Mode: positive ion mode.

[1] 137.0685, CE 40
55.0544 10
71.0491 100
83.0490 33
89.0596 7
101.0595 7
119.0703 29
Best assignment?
Low-mass fragments fit 89.0596 C4H9O2+, 83.0490 C5H7O+, 71.0491 C4H7O+, 55.0544 C4H7+. The spectrum may be mixed. RT = 4.5 min

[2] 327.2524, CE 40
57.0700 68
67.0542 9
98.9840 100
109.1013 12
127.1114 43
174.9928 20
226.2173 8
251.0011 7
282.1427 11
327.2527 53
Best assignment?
Ion formula C19H35O4+; adduct and structure open. May be an in-source fragment. The spectrum may be mixed. RT = 4.6 min

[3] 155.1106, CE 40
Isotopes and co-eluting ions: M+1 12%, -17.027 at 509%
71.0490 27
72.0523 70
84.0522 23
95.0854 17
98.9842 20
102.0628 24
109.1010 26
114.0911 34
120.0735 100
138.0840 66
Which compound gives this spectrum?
Ion formula C5H16NO4+; adduct and structure open. What was isolated is the M+1 isotope of that ion. RT = 4.5 min

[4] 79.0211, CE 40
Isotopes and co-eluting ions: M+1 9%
61.0107 18 C2H5S+ (H2O lost)
62.0185 5
62.9898 3 CH3OS+ (CH4 lost)
63.9977 54
79.0211 100 precursor
Best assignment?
[M+H]+ of C2H6OS; probably Dimethyl sulfoxide, C[S+](C)[O-] or a near isomer. Confidence 0.87. RT = 4.5 min.
Structure candidates for C2H6OS [M+H]+, most likely first: Dimethyl sulfoxide, C[S+](C)[O-]: 0.45; other: 0.55

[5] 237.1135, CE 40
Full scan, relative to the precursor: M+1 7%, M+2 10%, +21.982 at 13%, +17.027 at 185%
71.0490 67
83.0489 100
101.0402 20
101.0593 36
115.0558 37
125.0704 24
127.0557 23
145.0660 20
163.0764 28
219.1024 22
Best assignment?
Mass differences fit H2O to 219.1024. Low-mass fragments fit 101.0593 C5H9O2+, 83.0489 C5H7O+, 71.0490 C4H7O+. RT = 4.4 min

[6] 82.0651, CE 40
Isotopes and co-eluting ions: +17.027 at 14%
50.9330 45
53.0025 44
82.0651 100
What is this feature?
Ion formula C5H8N+; adduct and structure open. Another ion of the same compound would help confirm this. RT = 4.5 min

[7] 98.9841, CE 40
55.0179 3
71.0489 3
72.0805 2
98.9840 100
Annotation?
Ion formula H4O4P+; adduct and structure open. May be an in-source fragment. RT = 4.4 min

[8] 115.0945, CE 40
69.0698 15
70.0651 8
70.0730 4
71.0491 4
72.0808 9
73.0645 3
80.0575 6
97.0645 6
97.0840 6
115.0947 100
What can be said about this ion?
Likely formula C6H11NO ([M+H]+, ion C6H12NO+). What was isolated is the M+1 isotope of that ion. Confidence 0.80. The spectrum may be mixed. RT = 4.6 min

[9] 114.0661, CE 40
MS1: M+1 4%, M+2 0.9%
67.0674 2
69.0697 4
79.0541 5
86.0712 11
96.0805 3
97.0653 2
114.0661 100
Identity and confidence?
Ion formula C4H8N3O+; adduct and structure open. A better scan would help confirm this. RT = 4.5 min

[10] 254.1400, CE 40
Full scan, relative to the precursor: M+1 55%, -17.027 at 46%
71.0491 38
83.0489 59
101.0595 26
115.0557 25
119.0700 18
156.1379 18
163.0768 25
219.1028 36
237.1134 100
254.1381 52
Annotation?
Mass differences fit NH3 to 237.1134, H2O + NH3 to 219.1028, C3H9NO2 to 163.0768. Low-mass fragments fit 156.1379 C9H18NO+, 119.0700 C5H11O3+, 101.0595 C5H9O2+, 83.0489 C5H7O+, 71.0491 C4H7O+. RT = 4.4 min

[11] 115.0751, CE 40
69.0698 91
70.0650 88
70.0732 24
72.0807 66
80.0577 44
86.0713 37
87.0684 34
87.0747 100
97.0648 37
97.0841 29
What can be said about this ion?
Mass differences fit H2O to 97.0648, CH2O2 to 69.0698. Low-mass fragments fit 97.0648 C6H9O+, 86.0713 C3H8N3+, 70.0650 C4H8N+, 69.0698 C5H9+. Often a marker: 70.0650 (proline immonium); isomers are possible. The spectrum may be mixed. RT = 4.4 min

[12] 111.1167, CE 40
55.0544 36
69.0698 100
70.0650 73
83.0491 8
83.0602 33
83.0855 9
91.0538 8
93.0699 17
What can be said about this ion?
Mass differences fit C3H6 to 69.0698, C4H8 to 55.0544. Low-mass fragments fit 83.0855 C6H11+, 69.0698 C5H9+, 55.0544 C4H7+. The spectrum may be mixed. RT = 4.4 min

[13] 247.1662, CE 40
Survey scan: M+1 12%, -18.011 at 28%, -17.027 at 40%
124.0868 100 C6H10N3+
148.0867 5 C8H10N3+ (C4H9N3 lost)
206.1396 2
Identity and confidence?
Best ion formula, uncertain: C12H19N6+. Confidence 0.74. RT = 4.5 min

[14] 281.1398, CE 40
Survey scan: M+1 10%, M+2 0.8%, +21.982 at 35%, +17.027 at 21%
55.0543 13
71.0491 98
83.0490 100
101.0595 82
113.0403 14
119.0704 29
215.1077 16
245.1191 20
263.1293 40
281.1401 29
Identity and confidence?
Mass differences fit H2O to 263.1293, 2 H2O to 245.1191. Low-mass fragments fit 119.0704 C5H11O3+, 101.0595 C5H9O2+, 83.0490 C5H7O+, 71.0491 C4H7O+, 55.0543 C4H7+. RT = 4.6 min

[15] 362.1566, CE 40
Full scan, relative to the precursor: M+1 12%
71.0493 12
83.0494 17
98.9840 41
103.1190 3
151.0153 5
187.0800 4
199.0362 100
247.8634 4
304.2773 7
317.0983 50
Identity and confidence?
Mass differences fit C2H7N to 317.0983. Low-mass fragments fit 83.0494 C5H7O+, 71.0493 C4H7O+. Ranked ion formulas (unconfirmed): C12H29NO9P+ 0.48. RT = 4.4 min

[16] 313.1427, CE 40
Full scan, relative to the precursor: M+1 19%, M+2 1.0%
65.0386 2
91.0540 100 C7H7+
105.0447 5
149.0231 36 C8H5O3+
193.1337 4
What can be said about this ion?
[M+H]+ of C19H20O4; probably Benzyl butyl phthalate, CCCCOC(=O)c1ccccc1C(=O)OCc1ccccc1 or a near isomer. Confidence 0.86. RT = 4.4 min.
Structure candidates for C19H20O4 [M+H]+, most likely first: Benzyl butyl phthalate, CCCCOC(=O)c1ccccc1C(=O)OCc1ccccc1: 0.86; other: 0.14

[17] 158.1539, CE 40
57.0700 6 C4H9+
58.0653 6 C3H8N+
72.0807 14 C4H10N+ (C5H10O lost)
75.9352 7
88.0391 16
102.0912 30 C5H12NO+ (C4H8 lost)
112.0756 7
114.0913 24 C6H12NO+ (C3H8 lost)
116.9618 7
158.1536 100 precursor
Which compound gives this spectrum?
Likely formula C9H19NO ([M+H]+, ion C9H20NO+). Confidence 0.89. The spectrum may be mixed. RT = 4.5 min

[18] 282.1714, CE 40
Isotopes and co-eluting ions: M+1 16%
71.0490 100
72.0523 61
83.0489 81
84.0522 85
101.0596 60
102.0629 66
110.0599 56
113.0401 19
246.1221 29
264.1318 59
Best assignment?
Low-mass fragments fit 110.0599 C6H8NO+, 101.0596 C5H9O2+, 83.0489 C5H7O+, 71.0490 C4H7O+. RT = 4.5 min

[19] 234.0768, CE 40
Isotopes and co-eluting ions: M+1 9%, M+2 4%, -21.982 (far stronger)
83.0488 5 C5H7O+
101.0590 3
111.0437 15 C6H7O2+
112.0730 16 C4H11NNaO+
129.0545 4 C6H9O3+
144.9929 72 C3H6NaO3S+ (C4H11NO lost)
155.0702 15
173.0805 21
217.1067 48
234.0764 100 precursor
Annotation?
Likely formula C7H17NO4S ([M+Na]+, ion C7H17NNaO4S+). Confidence 0.75. RT = 4.5 min.
Structure candidates for C7H17NO4S [M+Na]+, most likely first: C[N+](C)(CCO)CCCS(=O)(=O)[O-]: 0.35; other: 0.65

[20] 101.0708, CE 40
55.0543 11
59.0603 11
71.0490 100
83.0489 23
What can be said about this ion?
Likely formula C4H8N2O ([M+H]+, ion C4H9N2O+). The spectrum may be mixed. RT = 4.6 min

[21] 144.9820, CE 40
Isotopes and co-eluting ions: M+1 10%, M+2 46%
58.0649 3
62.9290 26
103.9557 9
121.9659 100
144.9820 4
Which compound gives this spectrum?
Likely inorganic or metal-containing ion. A better scan would help confirm this. Confidence 0.78. RT = 4.4 min

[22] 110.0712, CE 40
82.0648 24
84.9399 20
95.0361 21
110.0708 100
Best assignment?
Likely formula C5H7N3 ([M+H]+, ion C5H8N3+). RT = 4.5 min

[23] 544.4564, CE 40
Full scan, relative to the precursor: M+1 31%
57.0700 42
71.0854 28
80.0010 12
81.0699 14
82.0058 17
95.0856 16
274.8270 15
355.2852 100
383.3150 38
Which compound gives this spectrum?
Ion formula C31H62NO6+; adduct and structure open. RT = 4.6 min

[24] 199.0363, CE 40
55.0543 9 C4H7+
69.0697 38 C5H9+
71.0490 24 C4H7O+
83.0489 25 C5H7O+
83.0852 4
98.9840 100 H4O4P+
111.1166 28
116.9616 6
151.0148 6 C4H8O4P+ (CH4O2 lost)
199.0362 50 precursor
What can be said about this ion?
Likely formula C5H11O6P ([M+H]+, ion C5H12O6P+). Confidence 0.74. The spectrum may be mixed. RT = 4.4 min.
Structure candidates, most likely first: 2-C-Methylerythritol 4-phosphate, CC(O)(CO)C(O)COP(=O)(O)O as [M+H-H2O]+: 0.06; CC1(CO)OP(=O)(O)OCC1O as [M+H]+: 0.05; O=P1(O)OCC(CO)(CO)CO1 as [M+H]+: 0.04; O=P(O)(O)OCC1(CO)COC1 as [M+H]+ (in silico): 0.03; other: 0.82

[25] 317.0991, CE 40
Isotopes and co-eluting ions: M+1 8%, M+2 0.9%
55.0545 3
71.0491 14 C4H7O+
83.0489 17 C5H7O+
98.9840 52 H4O4P+
101.0599 4
151.0156 3
199.0362 100 C5H12O6P+
227.8337 6
304.2859 3
317.0990 20 precursor
What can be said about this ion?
Likely formula C10H21O9P ([M+H]+, ion C10H22O9P+). Confidence 0.84. RT = 4.4 min.
Structure candidates, most likely first: O=P(O)(OCC(CO)(CO)CO)OCC1(CO)COC1 as [M+H]+ (in silico): 0.05; O=P1(OCC(CO)(CO)CO)OCC(CO)(CO)CO1 as [M+H]+ (in silico): 0.04; O=P(O)(OCC(CO)(CO)CO)OCC(CO)(CO)CO as [M+H-H2O]+: 0.04; other: 0.87

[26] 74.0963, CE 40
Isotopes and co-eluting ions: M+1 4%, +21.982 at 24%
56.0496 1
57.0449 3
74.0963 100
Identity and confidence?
Best ion formula, uncertain: C4H12N+. RT = 4.5 min

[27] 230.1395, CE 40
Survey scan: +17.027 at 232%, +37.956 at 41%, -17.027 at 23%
58.0651 5 C3H8N+
58.9919 2
107.0601 4 C6H7N2+
148.0867 31 C8H10N3+ (C4H6N2 lost)
151.8888 2
172.0871 3 C10H10N3+ (C2H6N2 lost)
230.1394 100 precursor
What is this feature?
Best ion formula, uncertain: C12H16N5+. Confidence 0.59. RT = 4.5 min

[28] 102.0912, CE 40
57.0447 6
58.0653 5 C3H8N+ (C2H4O lost)
60.0445 4 C2H6NO+ (C3H6 lost)
60.0809 5 C3H10N+ (C2H2O lost)
71.0491 7 C4H7O+ (CH5N lost)
72.0524 25
74.0600 18 C3H8NO+ (C2H4 lost)
74.0963 7 C4H12N+ (CO lost)
84.0524 8
102.0912 100 precursor
Identity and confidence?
Ion formula C5H12NO+; adduct and structure open. Confidence 1.00. The spectrum may be mixed. RT = 4.6 min

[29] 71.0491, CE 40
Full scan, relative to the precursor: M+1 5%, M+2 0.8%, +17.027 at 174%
50.1375 2
53.0025 3
53.0387 15 C4H5+ (H2O lost)
58.6021 2
63.2152 2
65.2010 2
71.0490 100 precursor
Identity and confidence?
Likely formula C4H6O ([M+H]+, ion C4H7O+). Confidence 0.87. RT = 4.5 min.
Structure candidates for C4H6O [M+H]+, most likely first: Methyl vinyl ketone, C=CC(C)=O: 0.15; Methacrolein, C=C(C)C=O: 0.06; other: 0.79

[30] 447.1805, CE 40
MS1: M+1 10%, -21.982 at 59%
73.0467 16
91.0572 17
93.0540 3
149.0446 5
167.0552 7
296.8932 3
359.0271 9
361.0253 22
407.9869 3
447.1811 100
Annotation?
Likely siloxane background ion. Confidence 0.95. RT = 4.6 min

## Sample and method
MS platform: Thermo Q Exactive HF-X Orbitrap
Run type: pooled QC
Method: data-dependent MS/MS, positive mode
Sample: material: Brain; chromatography: HILIC; SeQuant ZIC- pHILIC (150 x 2.1mm,5um)
Dataset: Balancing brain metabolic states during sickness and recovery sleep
